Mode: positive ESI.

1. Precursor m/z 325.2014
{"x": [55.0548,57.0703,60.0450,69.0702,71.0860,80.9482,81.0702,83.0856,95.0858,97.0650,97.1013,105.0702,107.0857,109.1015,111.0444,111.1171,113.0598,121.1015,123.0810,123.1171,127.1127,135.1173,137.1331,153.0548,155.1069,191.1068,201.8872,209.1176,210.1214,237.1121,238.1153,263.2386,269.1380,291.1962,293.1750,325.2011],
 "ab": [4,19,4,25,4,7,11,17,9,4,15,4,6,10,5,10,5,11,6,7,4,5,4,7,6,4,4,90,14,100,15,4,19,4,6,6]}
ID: Ion C18H29O5+, likely [M+H]+ of C18H28O5; structure open. Estimated probability 0.74. Retention 377 s.
Peak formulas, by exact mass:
57.0703: C4H9+
69.0702: C5H9+
71.0860: C5H11+
81.0702: C6H9+
83.0856: C6H11+
95.0858: C7H11+
97.1013: C7H13+
105.0702: C8H9+
107.0857: C8H11+
109.1015: C8H13+
111.0444: C6H7O2+
111.1171: C8H15+
113.0598: C6H9O2+
121.1015: C9H13+
123.1171: C9H15+
135.1173: C10H15+
137.1331: C10H17+
153.0548: C8H9O3+
155.1069: C9H15O2+
191.1068: C12H15O2+
209.1176: C12H17O3+
237.1121: C13H17O4+
269.1380: C14H21O5+
293.1750: C17H25O4+
325.2011: C18H29O5+ precursor

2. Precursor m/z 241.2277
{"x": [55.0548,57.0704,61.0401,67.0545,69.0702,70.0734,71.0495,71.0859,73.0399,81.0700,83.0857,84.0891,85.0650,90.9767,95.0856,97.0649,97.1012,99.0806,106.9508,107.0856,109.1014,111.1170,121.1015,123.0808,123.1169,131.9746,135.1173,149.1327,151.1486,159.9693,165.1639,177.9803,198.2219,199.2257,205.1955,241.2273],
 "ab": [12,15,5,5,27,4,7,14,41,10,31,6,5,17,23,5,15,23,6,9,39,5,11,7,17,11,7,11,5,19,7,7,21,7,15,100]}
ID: Ion C14H29N2O+, likely [M+H]+ of C14H28N2O; structure open. Estimated probability 0.84. Retention 383 s.
Peak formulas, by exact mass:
55.0548: C4H7+
57.0704: C4H9+
67.0545: C5H7+
69.0702: C5H9+
71.0495: C4H7O+
71.0859: C5H11+
73.0399: C2H5N2O+
81.0700: C6H9+
83.0857: C6H11+
85.0650: C5H9O+
95.0856: C7H11+
97.0649: C6H9O+
97.1012: C7H13+
99.0806: C6H11O+
107.0856: C8H11+
109.1014: C8H13+
111.1170: C8H15+
121.1015: C9H13+
123.1169: C9H15+
149.1327: C11H17+
151.1486: C11H19+
165.1639: C12H21+
198.2219: C13H28N+
241.2273: C14H29N2O+ precursor

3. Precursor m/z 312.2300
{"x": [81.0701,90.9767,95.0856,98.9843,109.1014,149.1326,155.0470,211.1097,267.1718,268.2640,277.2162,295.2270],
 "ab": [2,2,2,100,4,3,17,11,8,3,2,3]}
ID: Ion C14H35NO4P+, likely [M+NH4]+ of C14H31O4P; structure open. Likely class: Organic phosphoric acids and derivatives. Estimated probability 0.71. Retention 381 s.
Structure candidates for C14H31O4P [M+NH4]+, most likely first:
dibutyl hexyl phosphate, CCCCCCOP(=O)(OCCCC)OCCCC: 0.11
butyl ethyl octyl phosphate, CCCCCCCCOP(=O)(OCC)OCCCC: 0.04
something else: 0.85
Peak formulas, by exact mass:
98.9843: H4O4P+
155.0470: C4H12O4P+
211.1097: C8H20O4P+
267.1718: C12H28O4P+

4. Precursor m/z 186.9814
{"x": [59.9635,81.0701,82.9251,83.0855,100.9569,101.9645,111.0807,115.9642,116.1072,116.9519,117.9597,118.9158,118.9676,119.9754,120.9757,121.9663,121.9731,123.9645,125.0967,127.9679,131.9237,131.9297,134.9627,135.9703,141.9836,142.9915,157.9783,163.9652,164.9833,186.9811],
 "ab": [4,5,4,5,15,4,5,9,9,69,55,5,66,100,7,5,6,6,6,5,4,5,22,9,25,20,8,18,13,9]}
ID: Reads as inorganic or metal-containing ion. Estimated probability 0.80. Retention 377 s.

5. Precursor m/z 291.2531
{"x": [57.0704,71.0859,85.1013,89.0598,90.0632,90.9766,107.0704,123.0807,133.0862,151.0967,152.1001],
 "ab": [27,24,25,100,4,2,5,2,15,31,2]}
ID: [M+H]+ of C16H34O4; a weak lead is 2-[2-(2-decoxyethoxy)ethoxy]ethanol, CCCCCCCCCCOCCOCCOCCO or something close to it. Likely class: Organooxygen compounds. Estimated probability 0.54. Retention 385 s.
Structure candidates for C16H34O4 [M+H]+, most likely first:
2-[2-(2-decoxyethoxy)ethoxy]ethanol, CCCCCCCCCCOCCOCCOCCO: 0.54
2-[2-(2-decan-2-yloxyethoxy)ethoxy]ethanol, CCCCCCCCC(C)OCCOCCOCCO: 0.04
something else: 0.42
Peak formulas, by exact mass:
57.0704: C4H9+
71.0859: C5H11+
85.1013: C6H13+
107.0704: C4H11O3+
151.0967: C6H15O4+

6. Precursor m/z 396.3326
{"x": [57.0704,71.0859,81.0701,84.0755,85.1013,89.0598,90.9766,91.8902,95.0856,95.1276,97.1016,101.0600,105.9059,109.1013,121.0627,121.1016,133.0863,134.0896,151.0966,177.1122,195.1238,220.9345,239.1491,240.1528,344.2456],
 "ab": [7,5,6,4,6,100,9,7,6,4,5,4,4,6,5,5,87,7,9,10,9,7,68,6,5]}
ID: [M+NH4]+ of C20H42O6; a weak lead is 2-[2-[2-[2-(2-decoxyethoxy)ethoxy]ethoxy]ethoxy]ethanol, CCCCCCCCCCOCCOCCOCCOCCOCCO or something close to it. Likely class: Organooxygen compounds. Estimated probability 0.54. Retention 379 s.
Structure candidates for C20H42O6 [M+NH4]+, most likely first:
2-[2-[2-[2-(2-decoxyethoxy)ethoxy]ethoxy]ethoxy]ethanol, CCCCCCCCCCOCCOCCOCCOCCOCCO: 0.54
CCCCC(C)CCCCOCCOCCOCCOCCOCCO: 0.06
CCCCCC(CCC)COCCOCCOCCOCCOCCO: 0.04
something else: 0.36
Peak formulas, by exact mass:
57.0704: C4H9+
71.0859: C5H11+
81.0701: C6H9+
85.1013: C6H13+
89.0598: C4H9O2+
95.0856: C7H11+
97.1016: C7H13+
101.0600: C5H9O2+
109.1013: C8H13+
121.1016: C9H13+
133.0863: C6H13O3+
151.0966: C6H15O4+
177.1122: C8H17O4+
195.1238: C8H19O5+
239.1491: C10H23O6+

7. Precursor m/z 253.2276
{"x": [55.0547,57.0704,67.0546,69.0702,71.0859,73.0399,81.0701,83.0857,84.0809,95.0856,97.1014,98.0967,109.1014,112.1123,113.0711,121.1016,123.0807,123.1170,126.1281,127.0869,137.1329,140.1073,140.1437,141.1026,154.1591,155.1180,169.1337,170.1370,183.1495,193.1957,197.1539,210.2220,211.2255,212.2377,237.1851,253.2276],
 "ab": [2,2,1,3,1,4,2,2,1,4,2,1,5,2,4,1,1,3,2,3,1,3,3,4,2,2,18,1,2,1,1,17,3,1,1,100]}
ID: Ion formula probably C15H29N2O+. A better scan would help confirm this. Estimated probability 0.78. Retention 371 s.
Peak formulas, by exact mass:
55.0547: C4H7+
57.0704: C4H9+
67.0546: C5H7+
69.0702: C5H9+
71.0859: C5H11+
73.0399: C2H5N2O+
81.0701: C6H9+
83.0857: C6H11+
84.0809: C5H10N+
95.0856: C7H11+
97.1014: C7H13+
98.0967: C6H12N+
109.1014: C8H13+
112.1123: C7H14N+
113.0711: C5H9N2O+
121.1016: C9H13+
123.1170: C9H15+
126.1281: C8H16N+
127.0869: C6H11N2O+
137.1329: C10H17+
140.1073: C8H14NO+
140.1437: C9H18N+
141.1026: C7H13N2O+
154.1591: C10H20N+
155.1180: C8H15N2O+
169.1337: C9H17N2O+
183.1495: C10H19N2O+
193.1957: C14H25+
210.2220: C14H28N+
253.2276: C15H29N2O+ precursor

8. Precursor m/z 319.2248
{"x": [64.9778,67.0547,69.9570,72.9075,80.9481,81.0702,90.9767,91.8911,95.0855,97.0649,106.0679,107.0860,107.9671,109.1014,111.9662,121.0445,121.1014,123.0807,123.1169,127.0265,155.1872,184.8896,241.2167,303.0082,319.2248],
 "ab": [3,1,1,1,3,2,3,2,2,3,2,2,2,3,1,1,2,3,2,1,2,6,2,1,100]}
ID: The ion is C18H32NaO3+. Another ion of the same compound would help confirm this. Retention 388 s.

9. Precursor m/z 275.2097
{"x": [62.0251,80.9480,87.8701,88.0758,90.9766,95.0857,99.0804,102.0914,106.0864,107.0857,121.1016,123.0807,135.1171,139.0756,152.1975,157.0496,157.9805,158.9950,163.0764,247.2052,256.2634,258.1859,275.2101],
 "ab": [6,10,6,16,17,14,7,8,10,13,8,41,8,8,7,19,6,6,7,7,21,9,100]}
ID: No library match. Formula: undetermined. Small ions: 135.1171 C10H15+, 121.1016 C9H13+, 107.0857 C8H11+, 106.0864 C4H12NO2+, 102.0914 C5H12NO+, 99.0804 C6H11O+, 95.0857 C7H11+, 88.0758 C4H10NO+. Retention 378 s.

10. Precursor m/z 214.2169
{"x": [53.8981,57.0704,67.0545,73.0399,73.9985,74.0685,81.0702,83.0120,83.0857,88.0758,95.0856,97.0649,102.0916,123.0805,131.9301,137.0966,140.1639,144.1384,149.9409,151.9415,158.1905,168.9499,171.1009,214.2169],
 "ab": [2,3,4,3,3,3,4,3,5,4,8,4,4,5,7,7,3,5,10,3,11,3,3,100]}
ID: Ion formula probably C13H28NO+. Retention 389 s.

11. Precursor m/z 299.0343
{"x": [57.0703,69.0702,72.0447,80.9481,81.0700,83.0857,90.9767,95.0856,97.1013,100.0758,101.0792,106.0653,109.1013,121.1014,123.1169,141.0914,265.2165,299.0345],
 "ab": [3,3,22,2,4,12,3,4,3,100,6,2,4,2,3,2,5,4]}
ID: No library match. Ranked ion formulas (unconfirmed): C13H13Cl2N2O2+ (74% of fragment height). Small ions: 83.0857 C6H11+, 72.0447 C3H6NO+. Retention 378 s.

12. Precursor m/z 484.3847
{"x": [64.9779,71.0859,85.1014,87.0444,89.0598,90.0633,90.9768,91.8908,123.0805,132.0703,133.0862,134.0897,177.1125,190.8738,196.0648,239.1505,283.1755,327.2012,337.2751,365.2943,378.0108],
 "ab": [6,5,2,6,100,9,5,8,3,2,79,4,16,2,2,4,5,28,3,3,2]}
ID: [M+NH4]+ of C24H50O8; a weak lead is CCCCCCCCCCOCCOCCOCCOCCOCCOCCOCCO or something close to it. Likely class: Organooxygen compounds. Estimated probability 0.63. Retention 376 s.
Structure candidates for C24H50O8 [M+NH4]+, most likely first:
CCCCCCCCCCOCCOCCOCCOCCOCCOCCOCCO: 0.63
something else: 0.37
Peak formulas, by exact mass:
71.0859: C5H11+
87.0444: C4H7O2+
89.0598: C4H9O2+
133.0862: C6H13O3+
177.1125: C8H17O4+
283.1755: C12H27O7+
327.2012: C14H31O8+

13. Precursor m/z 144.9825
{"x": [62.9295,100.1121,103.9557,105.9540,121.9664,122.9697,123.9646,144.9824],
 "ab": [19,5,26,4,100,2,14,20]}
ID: Reads as inorganic or metal-containing ion. Estimated probability 0.80. Retention 390 s.

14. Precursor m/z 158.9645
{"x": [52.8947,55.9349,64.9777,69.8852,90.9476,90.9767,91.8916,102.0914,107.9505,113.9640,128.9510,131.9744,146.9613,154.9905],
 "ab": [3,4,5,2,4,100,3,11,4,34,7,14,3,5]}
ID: Reads as inorganic or metal-containing ion. Estimated probability 0.80. Retention 381 s.

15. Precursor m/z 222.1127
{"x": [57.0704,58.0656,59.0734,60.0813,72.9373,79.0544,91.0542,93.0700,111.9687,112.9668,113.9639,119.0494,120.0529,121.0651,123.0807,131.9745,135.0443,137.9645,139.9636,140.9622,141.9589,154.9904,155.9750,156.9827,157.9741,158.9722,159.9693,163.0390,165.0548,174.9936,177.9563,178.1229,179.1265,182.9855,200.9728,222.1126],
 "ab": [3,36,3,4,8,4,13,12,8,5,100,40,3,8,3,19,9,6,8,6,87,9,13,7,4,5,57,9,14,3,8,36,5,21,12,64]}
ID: Ion formula probably C12H16NO3+. Much of the strong signal is not assigned to this ion. Retention 386 s.

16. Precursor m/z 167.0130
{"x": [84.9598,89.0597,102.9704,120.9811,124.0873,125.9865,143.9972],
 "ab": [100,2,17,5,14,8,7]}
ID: Probably not a sample metabolite as such: calcium adduct ion, CaC5H7N2O2+. Estimated probability 0.89. Retention 378 s.

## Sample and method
Instrument: Q Exactive
Run type: blank
Dataset: Nicotine Feeding Response Metabolomics
